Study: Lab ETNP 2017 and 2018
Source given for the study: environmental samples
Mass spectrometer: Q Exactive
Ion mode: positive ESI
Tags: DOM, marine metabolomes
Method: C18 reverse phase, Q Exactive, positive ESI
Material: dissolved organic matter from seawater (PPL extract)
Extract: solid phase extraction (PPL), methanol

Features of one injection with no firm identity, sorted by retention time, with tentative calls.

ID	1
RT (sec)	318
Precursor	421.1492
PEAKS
mz:225.128 h:0.29 assignment:C16H17O+
mz:227.107 h:0.29 assignment:C15H15O2+
mz:241.123 h:0.29 assignment:C16H17O2+
mz:283.133 h:0.31 assignment:C18H19O3+
mz:297.149 h:0.33 assignment:C19H21O3+
mz:311.160 h:0.30
mz:339.160 h:0.45
mz:357.133 h:0.38 assignment:C20H21O6+ (loss of CH2O2 + H2O)
mz:357.171 h:0.58
mz:375.140 h:0.31
mz:385.169 h:0.44
mz:403.138 h:0.49 assignment:C21H23O8+ (loss of H2O)
mz:403.183 h:0.61
mz:421.148 h:1.00 assignment:C21H25O9+ precursor
END
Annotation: Tentative composition C21H25O9+.

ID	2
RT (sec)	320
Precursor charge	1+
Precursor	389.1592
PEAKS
mz:149.023 h:1.00 assignment:C8H5O3+
mz:167.034 h:0.10 assignment:C8H7O4+
mz:253.123 h:0.07 assignment:C17H17O2+
mz:255.138 h:0.07 assignment:C17H19O2+
mz:267.138 h:0.08 assignment:C18H19O2+
mz:281.154 h:0.08 assignment:C19H21O2+
mz:299.165 h:0.07 assignment:C19H23O3+ (loss of C2H2O4)
mz:327.123 h:0.09 assignment:C19H19O5+ (loss of C2H6O2)
mz:327.160 h:0.15 assignment:C20H23O4+ (loss of CH2O3)
mz:345.134 h:0.09 assignment:C19H21O6+ (loss of C2H4O)
mz:345.171 h:0.08 assignment:C20H25O5+ (loss of CO2)
mz:355.155 h:0.11
mz:373.128 h:0.09 assignment:C20H21O7+ (loss of CH4)
mz:373.167 h:0.16
END
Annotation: Tentative composition C21H25O7+. Another ion of the same compound would help confirm this.

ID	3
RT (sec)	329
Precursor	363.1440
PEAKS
mz:211.112 h:0.30 assignment:C15H15O+
mz:225.128 h:0.31 assignment:C16H17O+
mz:229.123 h:0.31 assignment:C15H17O2+
mz:257.153 h:0.29 assignment:C17H21O2+
mz:271.133 h:0.43 assignment:C17H19O3+ (loss of C2H4O4)
mz:281.154 h:0.32
mz:299.128 h:0.54 assignment:C18H19O4+ (loss of CH2O2 + H2O)
mz:299.165 h:0.53
mz:317.139 h:0.48 assignment:C18H21O5+ (loss of CH2O2)
mz:317.175 h:0.33
mz:327.160 h:0.48
mz:345.133 h:0.52 assignment:C19H21O6+ (loss of H2O)
mz:345.172 h:0.68
mz:363.143 h:1.00 assignment:C19H23O7+ precursor
END
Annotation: Ion C19H23O7+, likely [M+H]+ of C19H22O7; structure open.
